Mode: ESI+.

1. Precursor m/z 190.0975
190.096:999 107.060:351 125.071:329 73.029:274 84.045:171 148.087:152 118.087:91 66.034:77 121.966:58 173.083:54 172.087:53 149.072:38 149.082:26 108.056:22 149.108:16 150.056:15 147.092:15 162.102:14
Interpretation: Losses from the precursor: H2O to 172.087, C2H2O to 148.087. Low-mass fragments fit 148.087 C8H10N3+, 107.060 C6H7N2+, 84.045 C4H6NO+, 66.034 C4H4N+. Often a marker: 84.045 (glutamate or glutamine fragment); isomers are possible. tR 5.7 min.

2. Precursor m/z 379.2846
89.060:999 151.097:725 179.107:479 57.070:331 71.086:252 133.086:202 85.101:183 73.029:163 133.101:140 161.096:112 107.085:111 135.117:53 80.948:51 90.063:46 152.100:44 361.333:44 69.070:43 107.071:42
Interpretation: C23H39O4+; most likely C23H38O4 as [M+H]+. No structure assigned. A better scan would help confirm this. tR 5.7 min.
Annotated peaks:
  179.107: C11H15O2+
  161.096: C11H13O+
  151.097: C6H15O4+
  135.117: C10H15+
  133.101: C10H13+
  107.085: C8H11+
  107.071: C4H11O3+
  85.101: C6H13+
  73.029: C3H5O2+
  71.086: C5H11+
  69.070: C5H9+
  57.070: C4H9+

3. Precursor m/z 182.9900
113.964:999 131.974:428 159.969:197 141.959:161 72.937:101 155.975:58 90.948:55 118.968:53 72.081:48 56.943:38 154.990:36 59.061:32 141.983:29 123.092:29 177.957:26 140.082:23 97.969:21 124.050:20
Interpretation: Likely inorganic or metal-containing ion. A better scan would help confirm this. tR 5.8 min.

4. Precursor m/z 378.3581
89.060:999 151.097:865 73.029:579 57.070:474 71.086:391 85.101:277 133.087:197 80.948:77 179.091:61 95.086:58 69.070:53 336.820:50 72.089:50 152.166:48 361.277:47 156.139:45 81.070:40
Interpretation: [M+NH4]+ of C21H44O4; a weak lead is 2-[2-(2-pentadecoxyethoxy)ethoxy]ethanol, CCCCCCCCCCCCCCCOCCOCCOCCO or something close to it. Likely class: Organooxygen compounds. tR 5.7 min.
Structure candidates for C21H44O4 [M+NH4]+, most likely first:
  2-[2-(2-pentadecoxyethoxy)ethoxy]ethanol, CCCCCCCCCCCCCCCOCCOCCOCCO: 0.70
  none of these: 0.30
Annotated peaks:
  156.139: C9H18NO+
  151.097: C6H15O4+
  95.086: C7H11+
  85.101: C6H13+
  81.070: C6H9+
  73.029: C3H5O2+
  71.086: C5H11+
  69.070: C5H9+
  57.070: C4H9+

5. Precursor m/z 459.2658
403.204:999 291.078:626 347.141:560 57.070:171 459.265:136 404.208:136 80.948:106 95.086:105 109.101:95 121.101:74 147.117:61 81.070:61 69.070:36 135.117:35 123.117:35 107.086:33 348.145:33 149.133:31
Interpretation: Best ion formula, uncertain: C27H40O4P+. tR 5.8 min.
Annotated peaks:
  459.265: C27H40O4P+ (precursor)
  403.204: C23H32O4P+ (C4H8 lost)
  347.141: C19H24O4P+
  291.078: C15H16O4P+
  147.117: C11H15+
  121.101: C9H13+
  109.101: C8H13+
  95.086: C7H11+
  81.070: C6H9+
  57.070: C4H9+

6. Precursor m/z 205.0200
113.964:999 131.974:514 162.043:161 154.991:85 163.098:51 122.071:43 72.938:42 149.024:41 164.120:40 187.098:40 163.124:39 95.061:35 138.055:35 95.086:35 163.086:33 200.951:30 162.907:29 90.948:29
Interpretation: Likely inorganic or metal-containing ion. tR 5.7 min.

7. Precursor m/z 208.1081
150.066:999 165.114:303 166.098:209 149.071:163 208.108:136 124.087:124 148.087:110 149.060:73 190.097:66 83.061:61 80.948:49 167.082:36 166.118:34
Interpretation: C10H14N3O2+; most likely C10H13N3O2 as [M+H]+. No structure assigned. tR 5.7 min.
Annotated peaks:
  208.108: C10H14N3O2+ (precursor)
  190.097: C10H12N3O+ (H2O lost)
  166.098: C8H12N3O+ (C2H2O lost)
  150.066: C7H8N3O+ (C3H6O lost)
  149.071: C8H9N2O+ (C2H5NO lost)
  149.060: C9H9O2+ (CH5N3 lost)
  148.087: C8H10N3+ (C2H4O2 lost)
  124.087: C6H10N3+ (C4H4O2 lost)
  83.061: C4H7N2+

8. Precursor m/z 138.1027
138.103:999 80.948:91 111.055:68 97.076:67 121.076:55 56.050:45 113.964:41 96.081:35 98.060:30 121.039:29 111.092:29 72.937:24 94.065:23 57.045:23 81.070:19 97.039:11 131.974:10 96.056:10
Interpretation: Best ion formula, uncertain: C7H12N3+. tR 5.7 min.

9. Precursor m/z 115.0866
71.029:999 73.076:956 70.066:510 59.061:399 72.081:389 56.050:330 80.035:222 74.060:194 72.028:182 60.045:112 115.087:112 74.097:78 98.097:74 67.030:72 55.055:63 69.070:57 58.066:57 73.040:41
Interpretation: C5H11N2O+; most likely C5H10N2O as [M+H]+. No structure assigned. tR 5.8 min.
Structure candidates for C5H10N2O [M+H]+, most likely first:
  N-(1-aminopropylidene)acetamide, CCC(N)=NC(C)=O: 0.06
  N-ethanimidoyl-N-methylacetamide, CC(=N)N(C)C(C)=O: 0.05
  none of these: 0.89
Annotated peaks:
  115.087: C5H11N2O+ (precursor)
  74.060: C3H8NO+ (C2H3N lost)
  73.076: C3H9N2+ (C2H2O lost)
  73.040: C2H5N2O+ (C3H6 lost)
  72.081: C4H10N+ (HNCO lost)
  70.066: C4H8N+ (CH3NO lost)
  67.030: C3H3N2+ (C2H8O lost)
  60.045: C2H6NO+ (C3H5N lost)
  59.061: C2H7N2+ (C3H4O lost)
  58.066: C3H8N+ (C2H3NO lost)
  56.050: C3H6N+ (C2H5NO lost)
  55.055: C4H7+ (CH4N2O lost)

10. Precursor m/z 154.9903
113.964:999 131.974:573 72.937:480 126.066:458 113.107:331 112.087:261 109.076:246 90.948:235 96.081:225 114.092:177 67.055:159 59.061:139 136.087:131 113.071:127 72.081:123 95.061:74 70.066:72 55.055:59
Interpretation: Likely iron adduct ion: FeC4H7N2O+. tR 5.7 min.

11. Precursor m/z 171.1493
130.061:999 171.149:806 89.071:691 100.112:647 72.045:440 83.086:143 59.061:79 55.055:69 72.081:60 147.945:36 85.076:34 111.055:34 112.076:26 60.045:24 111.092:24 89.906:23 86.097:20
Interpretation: C9H19N2O+; most likely C9H18N2O as [M+H]+. No structure assigned. tR 5.7 min.
Annotated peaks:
  171.149: C9H19N2O+ (precursor)
  100.112: C6H14N+ (C3H5NO lost)
  89.071: C3H9N2O+ (C6H10 lost)
  83.086: C6H11+ (C3H8N2O lost)
  72.081: C4H10N+ (C5H9NO lost)
  72.045: C3H6NO+ (C6H13N lost)
  59.061: C2H7N2+
  55.055: C4H7+

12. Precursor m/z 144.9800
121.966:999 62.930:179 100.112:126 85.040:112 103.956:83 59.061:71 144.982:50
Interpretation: Likely inorganic or metal-containing ion. A better scan would help confirm this. tR 5.7 min.

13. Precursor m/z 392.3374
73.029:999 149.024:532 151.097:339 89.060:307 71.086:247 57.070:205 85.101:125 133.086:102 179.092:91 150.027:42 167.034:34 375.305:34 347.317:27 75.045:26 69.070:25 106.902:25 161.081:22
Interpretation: C21H46NO5+; most likely C21H42O5 as [M+NH4]+. No structure assigned. tR 5.8 min.
Structure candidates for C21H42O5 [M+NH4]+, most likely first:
  CCCCCCCCCCCCCCOCCOCCOCCOC=O (in silico): 0.19
  none of these: 0.81
Annotated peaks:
  179.092: C7H15O5+
  151.097: C6H15O4+
  85.101: C6H13+
  73.029: C3H5O2+
  71.086: C5H11+
  57.070: C4H9+

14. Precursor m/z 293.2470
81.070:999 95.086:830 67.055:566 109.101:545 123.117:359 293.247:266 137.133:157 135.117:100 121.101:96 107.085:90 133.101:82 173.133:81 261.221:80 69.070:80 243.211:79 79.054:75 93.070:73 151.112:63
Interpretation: Tentatively the lipid FA 18:3 methyl ester (C19H32O2, [M+H]+). tR 5.8 min.
Annotated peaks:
  293.247: C19H33O2+ (precursor)
  261.221: C18H29O+ (CH4O lost)
  243.211: C18H27+ (CH6O2 lost)
  151.112: C10H15O+
  137.133: C10H17+
  135.117: C10H15+
  133.101: C10H13+
  123.117: C9H15+
  121.101: C9H13+
  109.101: C8H13+
  107.085: C8H11+
  95.086: C7H11+
  93.070: C7H9+
  81.070: C6H9+
  79.054: C6H7+
  69.070: C5H9+
  67.055: C5H7+

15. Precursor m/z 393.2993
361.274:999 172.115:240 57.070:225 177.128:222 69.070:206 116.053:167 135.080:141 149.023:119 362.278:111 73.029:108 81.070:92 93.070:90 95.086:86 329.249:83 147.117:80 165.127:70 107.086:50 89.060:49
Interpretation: Ion formula C24H41O4+; adduct and structure open. A better scan would help confirm this. tR 5.7 min.
Annotated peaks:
  361.274: C23H37O3+ (CH4O lost)
  329.249: C22H33O2+ (C2H8O2 lost)
  177.128: C12H17O+
  165.127: C11H17O+
  149.023: C8H5O3+
  147.117: C11H15+
  135.080: C9H11O+
  107.086: C8H11+
  95.086: C7H11+
  93.070: C7H9+
  81.070: C6H9+
  73.029: C3H5O2+
  69.070: C5H9+
  57.070: C4H9+

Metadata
Source given for the study: environmental samples
Instrument: Q Exactive
Preparation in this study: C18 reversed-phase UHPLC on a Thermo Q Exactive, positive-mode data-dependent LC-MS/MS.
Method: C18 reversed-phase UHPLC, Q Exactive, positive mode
Study: EMP 500 Metabolomics
